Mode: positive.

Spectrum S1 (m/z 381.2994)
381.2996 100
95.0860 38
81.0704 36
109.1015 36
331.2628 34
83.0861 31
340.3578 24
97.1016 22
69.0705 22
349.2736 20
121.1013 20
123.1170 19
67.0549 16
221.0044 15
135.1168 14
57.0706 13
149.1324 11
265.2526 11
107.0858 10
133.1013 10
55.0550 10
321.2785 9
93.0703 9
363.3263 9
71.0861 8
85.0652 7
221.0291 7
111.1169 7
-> The ion is C23H41O4+. Likely class: Glycerolipids. This scan alone may not settle the call. (p = 0.93). Elutes at 11.2 min.
Assigned peaks: 55.0550 C4H7+ | 57.0706 C4H9+ | 67.0549 C5H7+ | 69.0705 C5H9+ | 71.0861 C5H11+ | 81.0704 C6H9+ | 83.0861 C6H11+ | 85.0652 C5H9O+ | 93.0703 C7H9+ | 95.0860 C7H11+ | 97.1016 C7H13+ | 107.0858 C8H11+ | 109.1015 C8H13+ | 111.1169 C8H15+ | 121.1013 C9H13+ | 123.1170 C9H15+ | 133.1013 C10H13+ | 135.1168 C10H15+ | 149.1324 C11H17+ | 265.2526 C18H33O+ | 321.2785 C21H37O2+ | 349.2736 C22H37O3+ | 381.2996 C23H41O4+ precursor

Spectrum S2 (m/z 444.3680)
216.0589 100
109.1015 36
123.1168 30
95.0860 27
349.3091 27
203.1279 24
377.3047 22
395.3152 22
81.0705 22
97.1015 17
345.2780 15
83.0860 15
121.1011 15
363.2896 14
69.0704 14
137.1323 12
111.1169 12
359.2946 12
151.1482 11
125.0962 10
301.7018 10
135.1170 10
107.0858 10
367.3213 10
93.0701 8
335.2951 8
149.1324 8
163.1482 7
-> C25H50NO5+; most likely C25H46O5 as [M+NH4]+. No structure assigned. (p = 0.79). Elutes at 11.2 min.
Assigned peaks: 69.0704 C5H9+ | 81.0705 C6H9+ | 83.0860 C6H11+ | 93.0701 C7H9+ | 95.0860 C7H11+ | 97.1015 C7H13+ | 107.0858 C8H11+ | 109.1015 C8H13+ | 111.1169 C8H15+ | 121.1011 C9H13+ | 123.1168 C9H15+ | 125.0962 C8H13O+ | 135.1170 C10H15+ | 137.1323 C10H17+ | 149.1324 C11H17+ | 151.1482 C11H19+ | 163.1482 C12H19+ | 203.1279 C10H19O4+ | 335.2951 C22H39O2+ | 359.2946 C24H39O2+ | 363.2896 C23H39O3+ | 367.3213 C23H43O3+ | 377.3047 C24H41O3+ | 395.3152 C24H43O4+

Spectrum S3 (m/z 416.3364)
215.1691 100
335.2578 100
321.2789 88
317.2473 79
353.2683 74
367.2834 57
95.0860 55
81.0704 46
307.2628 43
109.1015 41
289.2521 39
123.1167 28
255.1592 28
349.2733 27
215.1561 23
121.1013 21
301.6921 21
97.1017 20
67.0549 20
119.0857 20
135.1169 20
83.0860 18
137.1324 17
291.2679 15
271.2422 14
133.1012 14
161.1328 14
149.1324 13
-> C23H46NO5+; most likely C23H42O5 as [M+NH4]+. No structure assigned. (p = 0.96). Elutes at 11.2 min.
Assigned peaks: 67.0549 C5H7+ | 81.0704 C6H9+ | 83.0860 C6H11+ | 95.0860 C7H11+ | 97.1017 C7H13+ | 109.1015 C8H13+ | 119.0857 C9H11+ | 121.1013 C9H13+ | 123.1167 C9H15+ | 133.1012 C10H13+ | 135.1169 C10H15+ | 137.1324 C10H17+ | 149.1324 C11H17+ | 161.1328 C12H17+ | 271.2422 C20H31+ | 317.2473 C21H33O2+ | 321.2789 C21H37O2+ | 335.2578 C21H35O3+ | 353.2683 C21H37O4+

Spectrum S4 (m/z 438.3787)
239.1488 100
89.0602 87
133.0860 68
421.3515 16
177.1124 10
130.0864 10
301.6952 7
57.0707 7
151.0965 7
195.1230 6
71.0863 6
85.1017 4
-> C23H52NO6+; most likely C23H48O6 as [M+NH4]+. No structure assigned. Likely class: Organooxygen compounds. (p = 0.87). Elutes at 11.2 min.
Chance of each structure for C23H48O6 [M+NH4]+: 2-[2-[2-[2-(2-tridecoxyethoxy)ethoxy]ethoxy]ethoxy]ethanol, CCCCCCCCCCCCCOCCOCCOCCOCCOCCO, p=0.20 | CCCCCCCCCCCC(C)OCCOCCOCCOCCOCCO (in silico), p=0.11 | none of these, p=0.69
Assigned peaks: 57.0707 C4H9+ | 71.0863 C5H11+ | 85.1017 C6H13+ | 151.0965 C6H15O4+ | 195.1230 C8H19O5+ | 239.1488 C10H23O6+

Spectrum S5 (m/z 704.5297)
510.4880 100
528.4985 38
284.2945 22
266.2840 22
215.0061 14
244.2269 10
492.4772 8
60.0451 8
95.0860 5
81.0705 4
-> Tentatively Alpha-Galactouronosylceramide II, CCCCCCCCCCCCCCCC(O)C(COC1OC(C(=O)O)C(O)C(O)C1O)NC(=O)C(O)CCCCCCCCCCCC or a related isomer (C38H73NO10, [M+H]+). Likely class: Sphingolipids. (p = 0.70). Elutes at 11.3 min.
Chance of each structure for C38H73NO10 [M+H]+: Alpha-Galactouronosylceramide II, CCCCCCCCCCCCCCCC(O)C(COC1OC(C(=O)O)C(O)C(O)C1O)NC(=O)C(O)CCCCCCCCCCCC, p=0.70 | none of these, p=0.30
Assigned peaks: 60.0451 C2H6NO+ | 81.0705 C6H9+ | 95.0860 C7H11+ | 215.0061 C7H5NO7+• | 244.2269 C14H30NO2+ | 266.2840 C18H36N+ | 284.2945 C18H38NO+ | 492.4772 C32H62NO2+ | 510.4880 C32H64NO3+ | 528.4985 C32H66NO4+

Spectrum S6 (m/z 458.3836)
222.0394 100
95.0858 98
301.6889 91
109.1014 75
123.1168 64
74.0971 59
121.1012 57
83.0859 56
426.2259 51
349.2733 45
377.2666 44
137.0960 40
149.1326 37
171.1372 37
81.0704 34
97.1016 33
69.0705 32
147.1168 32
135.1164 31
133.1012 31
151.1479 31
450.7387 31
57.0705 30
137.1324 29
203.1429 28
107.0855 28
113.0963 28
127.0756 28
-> Tentative composition C26H52NO5+. This scan alone may not settle the call. (p = 0.73). Elutes at 11.3 min.
Assigned peaks: 57.0705 C4H9+ | 69.0705 C5H9+ | 81.0704 C6H9+ | 83.0859 C6H11+ | 95.0858 C7H11+ | 97.1016 C7H13+ | 107.0855 C8H11+ | 109.1014 C8H13+ | 113.0963 C7H13O+ | 121.1012 C9H13+ | 123.1168 C9H15+ | 127.0756 C7H11O2+ | 133.1012 C10H13+ | 135.1164 C10H15+ | 137.0960 C9H13O+ | 137.1324 C10H17+ | 147.1168 C11H15+ | 149.1326 C11H17+ | 151.1479 C11H19+ | 203.1429 C14H19O+

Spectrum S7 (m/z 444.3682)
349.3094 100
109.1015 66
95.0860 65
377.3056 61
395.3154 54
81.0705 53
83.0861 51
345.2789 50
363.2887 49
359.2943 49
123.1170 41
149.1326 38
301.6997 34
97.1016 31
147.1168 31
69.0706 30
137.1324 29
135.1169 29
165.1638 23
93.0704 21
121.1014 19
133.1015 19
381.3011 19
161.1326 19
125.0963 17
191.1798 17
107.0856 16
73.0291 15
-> C25H50NO5+; most likely C25H46O5 as [M+NH4]+. No structure assigned. (p = 0.94). Elutes at 11.3 min.
Assigned peaks: 69.0706 C5H9+ | 73.0291 C3H5O2+ | 81.0705 C6H9+ | 83.0861 C6H11+ | 93.0704 C7H9+ | 95.0860 C7H11+ | 97.1016 C7H13+ | 107.0856 C8H11+ | 109.1015 C8H13+ | 121.1014 C9H13+ | 123.1170 C9H15+ | 125.0963 C8H13O+ | 133.1015 C10H13+ | 135.1169 C10H15+ | 137.1324 C10H17+ | 147.1168 C11H15+ | 149.1326 C11H17+ | 161.1326 C12H17+ | 165.1638 C12H21+ | 191.1798 C14H23+ | 345.2789 C23H37O2+ | 359.2943 C24H39O2+ | 377.3056 C24H41O3+ | 381.3011 C23H41O4+ | 395.3154 C24H43O4+

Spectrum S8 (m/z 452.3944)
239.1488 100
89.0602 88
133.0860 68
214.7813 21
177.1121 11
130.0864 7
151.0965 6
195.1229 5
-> Likely CCCCCCCCCCCCCCOCCOCCOCCOCCOCCO or a close isomer (C24H50O6, [M+NH4]+). (p = 0.74). Elutes at 11.4 min.
Chance of each structure for C24H50O6 [M+NH4]+: CCCCCCCCCCCCCCOCCOCCOCCOCCOCCO, p=0.74 | none of these, p=0.26
Assigned peaks: 151.0965 C6H15O4+ | 195.1229 C8H19O5+ | 239.1488 C10H23O6+

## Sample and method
Organism listed for the study: Synechococcus and Environmental
Instrument: Q-Exactive HF
Preparation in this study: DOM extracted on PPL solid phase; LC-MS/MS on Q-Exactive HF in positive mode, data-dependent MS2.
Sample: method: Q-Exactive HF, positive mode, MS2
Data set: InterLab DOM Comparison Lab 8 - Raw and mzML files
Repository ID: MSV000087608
